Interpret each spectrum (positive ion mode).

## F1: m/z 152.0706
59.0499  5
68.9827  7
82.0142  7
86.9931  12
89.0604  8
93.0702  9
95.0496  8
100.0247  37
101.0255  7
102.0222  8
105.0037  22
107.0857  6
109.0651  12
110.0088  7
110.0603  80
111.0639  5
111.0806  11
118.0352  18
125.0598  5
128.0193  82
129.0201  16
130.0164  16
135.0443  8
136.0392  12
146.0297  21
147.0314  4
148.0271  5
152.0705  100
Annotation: Composition C8H10NO2+; not identified further. Much of the strong signal is not assigned to this ion. Retention time: 1.9 min.

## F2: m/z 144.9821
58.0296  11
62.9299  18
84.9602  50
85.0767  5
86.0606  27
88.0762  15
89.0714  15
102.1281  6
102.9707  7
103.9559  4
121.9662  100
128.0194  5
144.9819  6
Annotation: Likely iron adduct ion: FeC3H7NO2+. Estimated probability 0.97. Retention time: 1.9 min.

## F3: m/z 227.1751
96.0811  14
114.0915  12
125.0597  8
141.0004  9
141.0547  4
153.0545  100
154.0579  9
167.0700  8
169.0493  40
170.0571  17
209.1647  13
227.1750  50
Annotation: Best ion formula, uncertain: C12H23N2O2+. This ion alone may not settle the call. Much of the strong signal is not assigned to this ion. Retention time: 1.9 min.

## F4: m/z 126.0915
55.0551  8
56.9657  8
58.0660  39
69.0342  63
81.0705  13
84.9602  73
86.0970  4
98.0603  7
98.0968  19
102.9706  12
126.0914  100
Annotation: Composition C7H12NO+; not identified further. Estimated probability 1.00. Retention time: 1.9 min.
Peaks:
- 126.0914 C7H12NO+ (precursor)
- 98.0968 C6H12N+ loss of CO
- 98.0603 C5H8NO+ loss of C2H4
- 81.0705 C6H9+ loss of CH3NO
- 69.0342 C4H5O+ loss of C3H7N
- 58.0660 C3H8N+ loss of C4H4O
- 55.0551 C4H7+ loss of C3H5NO
Chance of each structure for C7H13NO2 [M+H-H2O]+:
- 1-(2-hydroxypropyl)pyrrolidin-2-one, CC(O)CN1CCCC1=O: 0.14
- none of these: 0.86

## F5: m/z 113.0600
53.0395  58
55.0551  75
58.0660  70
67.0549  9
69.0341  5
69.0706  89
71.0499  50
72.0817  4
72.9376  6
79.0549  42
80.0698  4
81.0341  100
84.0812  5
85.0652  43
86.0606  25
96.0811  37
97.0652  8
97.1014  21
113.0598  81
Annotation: C6H9O2+; most likely C6H8O2 as [M+H]+. No structure assigned. Estimated probability 0.81. Retention time: 1.9 min.
Peaks:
- 113.0598 C6H9O2+ (precursor)
- 85.0652 C5H9O+ loss of CO
- 81.0341 C5H5O+ loss of CH4O
- 71.0499 C4H7O+ loss of C2H2O
- 69.0706 C5H9+ loss of CO2
- 69.0341 C4H5O+ loss of C2H4O
- 67.0549 C5H7+ loss of CH2O2
- 55.0551 C4H7+ loss of C2H2O2
- 53.0395 C4H5+ loss of C2H4O2

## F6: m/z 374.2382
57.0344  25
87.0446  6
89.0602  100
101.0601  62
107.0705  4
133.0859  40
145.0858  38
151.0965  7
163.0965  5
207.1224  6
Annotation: Tentatively 1,3-bis[2-[2-(2-hydroxyethoxy)ethoxy]ethoxy]propan-2-ol, OCCOCCOCCOCC(O)COCCOCCOCCO or a related isomer (C15H32O9, [M+NH4]+). Class: Glycerolipids. Estimated probability 0.51. Retention time: 2.0 min.
Peaks:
- 163.0965 C7H15O4+
- 151.0965 C6H15O4+
- 145.0858 C7H13O3+
- 133.0859 C6H13O3+
- 107.0705 C4H11O3+
- 101.0601 C5H9O2+
- 89.0602 C4H9O2+
- 87.0446 C4H7O2+
- 57.0344 C3H5O+
Chance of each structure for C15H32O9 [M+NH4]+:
- 1,3-bis[2-[2-(2-hydroxyethoxy)ethoxy]ethoxy]propan-2-ol, OCCOCCOCCOCC(O)COCCOCCOCCO: 0.32
- OCCOCCOCC(COCCOCCO)OCCOCCO: 0.07
- OCCOCCOCCOCCOCCOCCOCC(O)CO: 0.04
- none of these: 0.57

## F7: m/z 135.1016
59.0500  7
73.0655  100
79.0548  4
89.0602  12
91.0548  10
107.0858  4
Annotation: [M+H]+ of C6H14O3, probably 2-(2-Ethoxyethoxy)ethanol, CCOCCOCCO. Class: Organooxygen compounds. Estimated probability 0.80. Retention time: 2.0 min.
Peaks:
- 89.0602 C4H9O2+ loss of C2H6O
- 73.0655 C4H9O+ (*CCOCC)
- 59.0500 C3H7O+ loss of C3H8O2
Chance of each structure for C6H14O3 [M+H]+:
- 2-(2-Ethoxyethoxy)ethanol, CCOCCOCCO: 0.80
- none of these: 0.20

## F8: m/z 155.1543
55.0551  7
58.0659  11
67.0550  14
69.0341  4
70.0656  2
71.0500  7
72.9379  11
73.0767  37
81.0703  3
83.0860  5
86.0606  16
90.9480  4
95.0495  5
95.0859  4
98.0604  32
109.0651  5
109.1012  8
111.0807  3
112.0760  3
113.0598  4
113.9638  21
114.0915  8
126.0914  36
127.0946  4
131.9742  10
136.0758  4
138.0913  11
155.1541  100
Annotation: Best ion formula, uncertain: C9H19N2+. This ion alone may not settle the call. Retention time: 2.0 min.

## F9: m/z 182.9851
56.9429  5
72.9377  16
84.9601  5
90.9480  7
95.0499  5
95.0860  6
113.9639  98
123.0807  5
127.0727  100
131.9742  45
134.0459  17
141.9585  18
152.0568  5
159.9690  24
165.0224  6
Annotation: Likely inorganic or metal-containing ion. Estimated probability 0.80. Retention time: 2.0 min.

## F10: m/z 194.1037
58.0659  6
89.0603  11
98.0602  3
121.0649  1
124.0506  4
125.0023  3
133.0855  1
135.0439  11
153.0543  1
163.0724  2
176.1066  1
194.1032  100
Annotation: Best ion formula, uncertain: C8H12N5O+. The call may need more than this one scan. Retention time: 2.1 min.

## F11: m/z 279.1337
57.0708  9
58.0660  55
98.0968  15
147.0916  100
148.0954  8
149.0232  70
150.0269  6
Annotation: [M+H]+ of C14H18N2O4, probably alpha-ribazole, Cc1cc2ncn(C3OC(CO)C(O)C3O)c2cc1C. Class: Nucleoside and nucleotide analogues. Estimated probability 0.76. Retention time: 2.1 min.
Peaks:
- 149.0232 C8H5O3+ loss of C6H14N2O
- 147.0916 C9H11N2+ (*n1cnc2cc(C)c(C)cc21)
- 98.0968 C6H12N+ loss of C8H7NO4
- 58.0660 C3H8N+
- 57.0708 C4H9+
Chance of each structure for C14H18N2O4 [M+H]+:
- alpha-ribazole, Cc1cc2ncn(C3OC(CO)C(O)C3O)c2cc1C: 0.76
- none of these: 0.24

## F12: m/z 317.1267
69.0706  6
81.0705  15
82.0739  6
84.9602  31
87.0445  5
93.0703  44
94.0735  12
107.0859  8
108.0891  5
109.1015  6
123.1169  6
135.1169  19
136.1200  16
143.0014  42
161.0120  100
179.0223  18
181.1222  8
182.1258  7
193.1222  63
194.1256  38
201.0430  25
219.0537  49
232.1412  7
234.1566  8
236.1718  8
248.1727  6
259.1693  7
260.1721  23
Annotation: By mass alone: 135.1169 C10H15+, 123.1169 C9H15+, 109.1015 C8H13+, 107.0859 C8H11+, 93.0703 C7H9+, 87.0445 C4H7O2+. Retention time: 2.1 min.

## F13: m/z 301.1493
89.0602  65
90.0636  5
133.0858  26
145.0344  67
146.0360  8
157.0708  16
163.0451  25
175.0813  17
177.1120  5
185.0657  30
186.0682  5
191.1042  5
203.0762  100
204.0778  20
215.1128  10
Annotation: By mass alone: 133.0858 C6H13O3+, 89.0602 C4H9O2+. Commonly read as 133.0858 (polyethylene glycol unit), 89.0602 (polyethylene glycol unit), though other structures fit. Retention time: 2.1 min.

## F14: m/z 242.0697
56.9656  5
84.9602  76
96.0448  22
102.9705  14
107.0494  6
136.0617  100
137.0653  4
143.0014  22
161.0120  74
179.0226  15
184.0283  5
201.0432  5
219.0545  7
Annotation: Likely calcium adduct ion: CaC9H16NO4+. Estimated probability 0.87. Retention time: 2.1 min.

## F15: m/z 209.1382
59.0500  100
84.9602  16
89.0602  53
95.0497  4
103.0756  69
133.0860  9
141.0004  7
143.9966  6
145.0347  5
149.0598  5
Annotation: Tentatively COCCOCCOCCOCCO or a related isomer (C9H20O5, [M+H]+). A better scan would help confirm this. Estimated probability 0.51. Retention time: 2.1 min.
Peaks:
- 133.0860 C6H13O3+ loss of C3H8O2
- 103.0756 C5H11O2+ loss of C4H10O3
- 95.0497 C6H7O+ loss of C3H14O4
- 89.0602 C4H9O2+ loss of C5H12O3
- 59.0500 C3H7O+ loss of C6H14O4
Chance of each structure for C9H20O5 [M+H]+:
- COCCOCCOCCOCCO: 0.38
- none of these: 0.62

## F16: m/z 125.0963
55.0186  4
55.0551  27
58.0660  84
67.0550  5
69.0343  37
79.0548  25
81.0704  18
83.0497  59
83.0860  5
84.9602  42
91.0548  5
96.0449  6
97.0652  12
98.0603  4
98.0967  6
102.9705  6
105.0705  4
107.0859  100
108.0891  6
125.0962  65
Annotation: C8H13O+; most likely C8H12O as [M+H]+. No structure assigned. Estimated probability 0.73. Retention time: 2.1 min.
Peaks:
- 125.0962 C8H13O+ (precursor)
- 107.0859 C8H11+ loss of H2O
- 97.0652 C6H9O+ loss of C2H4
- 91.0548 C7H7+ loss of CH6O
- 83.0860 C6H11+ loss of C2H2O
- 83.0497 C5H7O+ loss of C3H6
- 81.0704 C6H9+ loss of C2H4O
- 79.0548 C6H7+ loss of C2H6O
- 69.0343 C4H5O+ loss of C4H8
- 67.0550 C5H7+ loss of C3H6O
- 55.0551 C4H7+ loss of C4H6O
- 55.0186 C3H3O+ loss of C5H10
Chance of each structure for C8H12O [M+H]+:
- 3,6-dimethylcyclohex-3-en-1-one, CC1=CCC(C)C(=O)C1: 0.09
- 4,5-dimethylcyclohex-3-en-1-one, CC1=CCC(=O)CC1C: 0.04
- 3,5-Dimethyl-2-cyclohexen-1-one, CC1=CC(=O)CC(C)C1: 0.03
- none of these: 0.84

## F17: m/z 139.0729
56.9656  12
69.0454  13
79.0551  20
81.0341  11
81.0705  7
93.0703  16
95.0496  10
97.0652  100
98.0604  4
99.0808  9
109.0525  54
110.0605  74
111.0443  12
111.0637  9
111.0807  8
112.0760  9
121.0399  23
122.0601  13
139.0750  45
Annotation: Composition C6H12NaO2+; not identified further. This ion alone may not settle the call. Retention time: 2.1 min.

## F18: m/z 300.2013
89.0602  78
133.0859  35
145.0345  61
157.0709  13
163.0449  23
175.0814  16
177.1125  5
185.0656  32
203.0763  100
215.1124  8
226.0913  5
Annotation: Composition C12H30NO7+; not identified further. A better scan would help confirm this. Retention time: 2.1 min.

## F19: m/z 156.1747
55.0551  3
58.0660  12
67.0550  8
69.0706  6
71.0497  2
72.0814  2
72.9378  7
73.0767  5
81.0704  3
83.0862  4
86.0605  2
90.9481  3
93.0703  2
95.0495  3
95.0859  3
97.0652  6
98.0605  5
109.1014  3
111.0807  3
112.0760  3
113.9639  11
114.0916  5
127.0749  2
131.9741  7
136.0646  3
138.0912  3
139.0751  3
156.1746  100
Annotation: Composition C10H22N+; not identified further. Retention time: 2.1 min.

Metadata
Species named by the depositors: Water
Preparation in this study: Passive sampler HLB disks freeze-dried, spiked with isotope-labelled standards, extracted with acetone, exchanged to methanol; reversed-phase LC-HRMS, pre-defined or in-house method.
Material: river water passive sampler extract
Method: in-house method, reversed-phase LC-HRMS
